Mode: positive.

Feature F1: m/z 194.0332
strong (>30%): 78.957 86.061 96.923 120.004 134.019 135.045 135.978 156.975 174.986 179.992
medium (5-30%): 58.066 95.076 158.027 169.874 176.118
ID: By mass alone: 86.061 C4H8NO+, 58.066 C3H8N+. Retention time: 17 s.

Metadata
Organism or sample type: Mus musculus
Acquired on: Q Exactive Plus
Study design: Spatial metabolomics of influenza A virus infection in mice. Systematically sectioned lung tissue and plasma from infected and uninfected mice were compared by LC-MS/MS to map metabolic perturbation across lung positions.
Treatment: influenza A virus infection
Extract: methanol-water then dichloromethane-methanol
Health: influenza
Material: lung tissue
Latitude and longitude as deposited: 35.19 N, 97.44 W
Method: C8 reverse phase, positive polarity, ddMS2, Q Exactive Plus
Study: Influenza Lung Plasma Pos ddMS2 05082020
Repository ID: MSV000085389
